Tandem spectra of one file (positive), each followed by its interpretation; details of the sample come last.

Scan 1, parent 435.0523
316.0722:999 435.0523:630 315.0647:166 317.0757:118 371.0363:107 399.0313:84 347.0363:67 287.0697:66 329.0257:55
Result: Tentative composition C23H15O7S+. This ion alone may not settle the call. Confidence 0.76. RT 233 s.
Peak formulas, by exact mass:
287.0697: C19H11O3+
315.0647: C20H11O4+
316.0722: C20H12O4+•
347.0363: C20H11O4S+ (loss of C3H4O3)
435.0523: C23H15O7S+ (precursor)

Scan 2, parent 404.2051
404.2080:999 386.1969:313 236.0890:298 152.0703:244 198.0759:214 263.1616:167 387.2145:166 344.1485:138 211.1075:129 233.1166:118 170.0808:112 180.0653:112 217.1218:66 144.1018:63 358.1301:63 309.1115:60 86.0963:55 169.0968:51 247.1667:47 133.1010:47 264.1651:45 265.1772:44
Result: C22H30NO6+; most likely C22H29NO6 as [M+H]+. No structure assigned. A better scan would help confirm this. Confidence 0.84. RT 238 s.
Peak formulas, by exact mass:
86.0963: C5H12N+
133.1010: C10H13+
144.1018: C7H14NO2+
152.0703: C8H10NO2+
170.0808: C8H12NO3+
180.0653: C9H10NO3+
198.0759: C9H12NO4+
217.1218: C14H17O2+
233.1166: C14H17O3+
309.1115: C19H17O4+ (loss of C3H13NO2)
344.1485: C19H22NO5+ (loss of C3H8O)
386.1969: C22H28NO5+ (loss of H2O)
404.2080: C22H30NO6+ (precursor)

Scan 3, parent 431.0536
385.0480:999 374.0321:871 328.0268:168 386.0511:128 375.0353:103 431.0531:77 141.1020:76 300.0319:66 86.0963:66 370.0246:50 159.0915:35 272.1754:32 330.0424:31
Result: C19H15N2O8S+; most likely C19H14N2O8S as [M+H]+. No structure assigned. Class: Carboxylic acids and derivatives. Confidence 0.77. RT 228 s.
Peak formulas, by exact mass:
300.0319: C15H10NO4S+
328.0268: C16H10NO5S+
374.0321: C17H12NO7S+ (loss of C2H3NO)
385.0480: C18H13N2O6S+ (loss of CH2O2)
431.0531: C19H15N2O8S+ (precursor)

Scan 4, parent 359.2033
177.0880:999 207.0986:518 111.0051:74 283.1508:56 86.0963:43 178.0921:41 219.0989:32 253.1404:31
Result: Composition C14H27N6O5+; not identified further. Confidence 0.97. RT 230 s.
Peak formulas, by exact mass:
86.0963: C5H12N+
177.0880: C7H9N6+
283.1508: C11H19N6O3+ (loss of C3H8O2)
Ranked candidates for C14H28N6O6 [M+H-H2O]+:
COCN(CO)c1nc(N(COC)COC)nc(N(COC)COC)n1, p=0.30
none of these, p=0.70

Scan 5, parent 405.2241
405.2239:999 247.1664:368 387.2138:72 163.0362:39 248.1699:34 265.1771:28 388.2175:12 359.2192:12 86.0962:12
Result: C21H34NaO6+; most likely C21H34O6 as [M+Na]+. No structure assigned. Confidence 0.89. RT 230 s.
Peak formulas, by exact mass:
163.0362: C7H8NaO3+
247.1664: C14H24NaO2+
265.1771: C14H26NaO3+
387.2138: C21H32NaO5+ (loss of H2O)
405.2239: C21H34NaO6+ (precursor)
Ranked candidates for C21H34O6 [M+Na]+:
BCA 6, CC(CCC(O)C(C)(C)O)C1=CCC(C)(O)C1CC1=C(O)C(O)CCC1=O, p=0.10
Bicycloalternarene B, CC(=CCCC(C)(O)C1CC2=C(CCC(O)C2=O)O1)CCC(O)C(C)(C)O, p=0.05
Bicycloalternarene A, CC(C)=CCCC(C)(O)C(O)CCC(C)(O)C1CC2=C(CCC(O)C2=O)O1, p=0.04
none of these, p=0.81

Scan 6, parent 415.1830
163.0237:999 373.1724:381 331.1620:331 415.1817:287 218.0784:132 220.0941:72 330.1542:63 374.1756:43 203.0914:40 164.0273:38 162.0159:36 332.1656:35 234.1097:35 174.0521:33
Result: Tentative composition C20H28N2NaO6+. This ion alone may not settle the call. Confidence 0.72. RT 235 s.
Peak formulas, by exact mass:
163.0237: C5H7O6+
218.0784: C10H13NNaO3+
220.0941: C10H15NNaO3+
331.1620: C16H24N2NaO4+ (loss of C4H4O2)
373.1724: C18H26N2NaO5+ (loss of C2H2O)
415.1817: C20H28N2NaO6+ (precursor)

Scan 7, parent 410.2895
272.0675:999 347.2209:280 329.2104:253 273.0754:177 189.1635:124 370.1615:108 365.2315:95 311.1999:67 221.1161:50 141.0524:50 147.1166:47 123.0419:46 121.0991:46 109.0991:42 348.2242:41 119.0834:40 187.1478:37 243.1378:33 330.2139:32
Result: Tentative composition C23H40NO5+. A better scan would help confirm this. Some main peaks are unassigned, so the spectrum may be mixed. RT 233 s.

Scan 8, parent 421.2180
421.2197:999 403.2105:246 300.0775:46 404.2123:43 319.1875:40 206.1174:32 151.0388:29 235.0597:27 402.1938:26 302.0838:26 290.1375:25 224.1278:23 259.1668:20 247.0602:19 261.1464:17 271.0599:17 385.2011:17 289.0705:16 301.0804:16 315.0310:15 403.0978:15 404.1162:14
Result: Composition C21H34NaO7+; not identified further. A better scan would help confirm this. RT 232 s.

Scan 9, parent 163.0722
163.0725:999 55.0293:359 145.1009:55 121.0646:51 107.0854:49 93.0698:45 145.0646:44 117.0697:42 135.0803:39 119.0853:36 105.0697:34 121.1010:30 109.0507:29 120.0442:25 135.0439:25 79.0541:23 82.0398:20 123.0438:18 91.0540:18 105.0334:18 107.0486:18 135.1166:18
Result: By mass alone: 121.0646 C8H9O+, 109.0507 C4H5N4+, 107.0854 C8H11+, 93.0698 C7H9+, 82.0398 C3H4N3+, 79.0541 C6H7+, 55.0293 C2H3N2+. RT 230 s.

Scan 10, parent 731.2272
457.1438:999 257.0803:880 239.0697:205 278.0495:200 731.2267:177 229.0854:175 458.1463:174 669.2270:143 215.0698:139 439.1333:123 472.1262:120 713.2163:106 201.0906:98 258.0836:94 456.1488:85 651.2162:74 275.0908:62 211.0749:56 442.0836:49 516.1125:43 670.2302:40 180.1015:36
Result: Formula candidates: C34H39N2O16+ (score 0.36, explains 97%). Neutral losses: H2O to 713.2163. RT 236 s.

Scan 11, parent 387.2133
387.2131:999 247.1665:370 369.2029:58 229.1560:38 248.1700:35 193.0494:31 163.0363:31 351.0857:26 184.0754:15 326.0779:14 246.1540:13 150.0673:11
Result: C21H32NaO5+; most likely C21H32O5 as [M+Na]+. No structure assigned. Confidence 0.86. RT 242 s.
Peak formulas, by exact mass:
163.0363: C7H8NaO3+
193.0494: C10H9O4+
229.1560: C14H22NaO+
247.1665: C14H24NaO2+
369.2029: C21H30NaO4+ (loss of H2O)
387.2131: C21H32NaO5+ (precursor)
Ranked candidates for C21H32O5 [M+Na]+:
BCA 2, CC(=CCCC(C)C1=CCC(C)(O)C1CC1=C(O)C(O)CCC1=O)CO, p=0.08
Talarolutin B, CC1CC(=O)C2=C(O1)OC1(C)CCC3C(C)(C)C(O)CC(O)C3(C)C1C2, p=0.07
Tricycloalternarene 6a, CC(CCC(O)C(C)(C)O)C1=CCC2(C)OC3=C(CC12)C(=O)CCC3O, p=0.04
none of these, p=0.81

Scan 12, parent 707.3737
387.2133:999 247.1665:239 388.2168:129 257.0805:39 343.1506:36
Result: Formula candidates: C39H56NaO10+ (score 0.15, explains 89%). RT 232 s.

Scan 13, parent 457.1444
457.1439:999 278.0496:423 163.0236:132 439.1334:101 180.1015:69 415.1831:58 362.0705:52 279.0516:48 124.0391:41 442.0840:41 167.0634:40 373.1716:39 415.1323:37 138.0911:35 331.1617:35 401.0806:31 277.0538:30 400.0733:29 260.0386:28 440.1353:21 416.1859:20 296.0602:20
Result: Neutral losses: H2O to 439.1334. By mass alone: 138.0911 C8H12NO+, 124.0391 C6H6NO2+. RT 236 s.

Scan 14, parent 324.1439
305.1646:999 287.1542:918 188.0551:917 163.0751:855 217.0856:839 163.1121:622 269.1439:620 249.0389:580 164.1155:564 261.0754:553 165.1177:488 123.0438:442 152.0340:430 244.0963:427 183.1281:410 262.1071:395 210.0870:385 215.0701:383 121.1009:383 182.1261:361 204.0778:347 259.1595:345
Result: C16H22NO6+; most likely C16H21NO6 as [M+H]+. No structure assigned. Confidence 0.81. RT 230 s.
Peak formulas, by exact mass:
123.0438: C7H7O2+
152.0340: C7H6NO3+
163.0751: C10H11O2+
163.1121: C11H15O+
188.0551: C7H10NO5+
204.0778: C12H12O3+•
215.0701: C13H11O3+
217.0856: C13H13O3+
244.0963: C14H14NO3+ (loss of C2H8O3)
261.0754: C14H13O5+ (loss of C2H9NO)
262.1071: C14H16NO4+ (loss of C2H6O2)

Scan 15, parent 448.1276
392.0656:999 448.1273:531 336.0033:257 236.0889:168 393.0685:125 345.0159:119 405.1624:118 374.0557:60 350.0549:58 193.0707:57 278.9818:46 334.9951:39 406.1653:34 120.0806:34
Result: Formula candidates: C18H28NO8P2+ (score 0.40, explains 76%). Neutral losses: C4H8 to 392.0656. RT 235 s.

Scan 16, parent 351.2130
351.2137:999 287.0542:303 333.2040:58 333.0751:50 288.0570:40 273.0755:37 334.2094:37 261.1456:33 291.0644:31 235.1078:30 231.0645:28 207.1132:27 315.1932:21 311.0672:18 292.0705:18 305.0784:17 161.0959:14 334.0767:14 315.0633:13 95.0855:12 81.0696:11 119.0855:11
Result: Composition C18H32NaO5+; not identified further. A better scan would help confirm this. RT 245 s.

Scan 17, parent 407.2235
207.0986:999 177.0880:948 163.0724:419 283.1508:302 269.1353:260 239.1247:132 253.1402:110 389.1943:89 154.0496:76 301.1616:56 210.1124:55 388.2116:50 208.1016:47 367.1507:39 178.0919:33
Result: C15H31N6O7+; most likely C15H30N6O7 as [M+H]+. No structure assigned. Confidence 0.75. RT 241 s.
Peak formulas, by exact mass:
154.0496: C7H8NO3+
163.0724: C6H7N6+
177.0880: C7H9N6+
207.0986: C8H11N6O+
210.1124: C11H16NO3+
301.1616: C11H21N6O4+
Ranked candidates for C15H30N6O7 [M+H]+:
COCOCN(COC)c1nc(N(CO)COC)nc(N(COC)COC)n1, p=0.49
none of these, p=0.51

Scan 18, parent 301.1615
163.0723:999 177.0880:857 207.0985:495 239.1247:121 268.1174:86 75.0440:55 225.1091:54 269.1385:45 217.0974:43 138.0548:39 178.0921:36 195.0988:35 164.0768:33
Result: C11H21N6O4+; most likely C11H20N6O4 as [M+H]+. No structure assigned. A better scan would help confirm this. Confidence 0.88. RT 228 s.
Peak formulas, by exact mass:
75.0440: C3H7O2+
163.0723: C6H7N6+
207.0985: C8H11N6O+ (loss of C3H10O3)
225.1091: C8H13N6O2+ (loss of C3H8O2)
239.1247: C9H15N6O2+ (loss of C2H6O2)
Ranked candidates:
COCNc1nc(N(CO)COC)nc(N(CO)COC)n1 as [M+H-H2O]+, p=0.15
COCNc1nc(NC(C)=O)nc(N(COC)COC)n1 as [M+H]+, p=0.06
COCN(CO)c1nc(NCO)nc(N(COC)COC)n1 as [M+H-H2O]+, p=0.05
COCNc1nc(N(C)COC)nc(N(C=O)COC)n1 as [M+H]+, p=0.03
none of these, p=0.71

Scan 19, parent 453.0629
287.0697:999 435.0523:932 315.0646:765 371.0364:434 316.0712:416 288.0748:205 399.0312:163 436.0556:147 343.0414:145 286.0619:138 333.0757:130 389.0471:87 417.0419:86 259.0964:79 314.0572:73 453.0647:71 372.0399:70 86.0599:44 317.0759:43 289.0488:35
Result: C23H17O8S+; most likely C23H16O8S as [M+H]+. No structure assigned. Confidence 0.78. RT 233 s.
Peak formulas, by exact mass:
286.0619: C19H10O3+•
287.0697: C19H11O3+
315.0646: C20H11O4+
333.0757: C20H13O5+
343.0414: C21H11O3S+
389.0471: C22H13O5S+ (loss of CH2O2 + H2O)
417.0419: C23H13O6S+ (loss of 2 H2O)
435.0523: C23H15O7S+ (loss of H2O)
453.0647: C23H17O8S+ (precursor)

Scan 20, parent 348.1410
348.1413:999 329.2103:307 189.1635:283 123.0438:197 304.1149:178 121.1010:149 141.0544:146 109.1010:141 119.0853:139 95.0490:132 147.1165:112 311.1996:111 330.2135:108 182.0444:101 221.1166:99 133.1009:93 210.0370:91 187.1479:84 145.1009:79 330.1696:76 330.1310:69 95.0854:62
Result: C16H23NNaO6+; most likely C16H23NO6 as [M+Na]+. No structure assigned. Confidence 0.96. RT 235 s.
Peak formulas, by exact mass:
95.0490: C6H7O+
95.0854: C7H11+
109.1010: C8H13+
119.0853: C9H11+
123.0438: C7H7O2+
133.1009: C10H13+
141.0544: C7H9O3+
145.1009: C11H13+
147.1165: C11H15+
182.0444: C8H8NO4+
187.1479: C14H19+
189.1635: C14H21+
210.0370: C7H9NNaO5+
221.1166: C13H17O3+
304.1149: C14H19NNaO5+ (loss of C2H4O)
330.1310: C16H21NNaO5+ (loss of H2O)
348.1413: C16H23NNaO6+ (precursor)

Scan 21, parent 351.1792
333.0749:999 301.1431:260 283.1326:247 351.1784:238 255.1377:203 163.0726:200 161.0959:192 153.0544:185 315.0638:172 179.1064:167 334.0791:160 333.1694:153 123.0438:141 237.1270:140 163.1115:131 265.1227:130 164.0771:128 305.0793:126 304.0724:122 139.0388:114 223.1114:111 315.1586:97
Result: C19H27O6+; most likely C19H26O6 as [M+H]+. No structure assigned. Confidence 0.81. RT 228 s.
Peak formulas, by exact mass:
123.0438: C7H7O2+
139.0388: C7H7O3+
153.0544: C8H9O3+
161.0959: C11H13O+
163.1115: C11H15O+
179.1064: C11H15O2+
223.1114: C16H15O+
237.1270: C17H17O+
255.1377: C17H19O2+ (loss of C2H8O4)
265.1227: C18H17O2+ (loss of CH10O4)
283.1326: C18H19O3+ (loss of CH8O3)
301.1431: C18H21O4+ (loss of CH6O2)
315.1586: C19H23O4+ (loss of 2 H2O)
333.1694: C19H25O5+ (loss of H2O)
351.1784: C19H27O6+ (precursor)
Ranked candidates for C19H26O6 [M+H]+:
COC(=O)C(C)=CCCC(C)=CCC1(CC(=O)O)CC(=O)CCC1=O, p=0.07
C=C(CCC(=O)O)C1CCC2(C)OC3=C(CC12)C(=O)C(OC)CC3O (in silico), p=0.03
none of these, p=0.90

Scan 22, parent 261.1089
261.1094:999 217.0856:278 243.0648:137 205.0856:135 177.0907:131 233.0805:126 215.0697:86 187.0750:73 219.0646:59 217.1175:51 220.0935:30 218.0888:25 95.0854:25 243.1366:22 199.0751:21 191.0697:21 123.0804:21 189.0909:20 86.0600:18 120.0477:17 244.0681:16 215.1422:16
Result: Likely calcium adduct ion: CaC7H22N2O4Na+. Confidence 0.56. RT 241 s.

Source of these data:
Source: Alternaria
Acquired on: Q Exactive
Study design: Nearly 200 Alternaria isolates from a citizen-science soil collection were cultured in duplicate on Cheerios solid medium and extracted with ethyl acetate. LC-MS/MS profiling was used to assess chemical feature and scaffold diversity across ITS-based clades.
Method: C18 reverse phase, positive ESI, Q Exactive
Material: fungal culture extract
Extract: ethyl acetate
Time: 3 weeks
Dataset: Chemical and Genetic Fungal Diversity
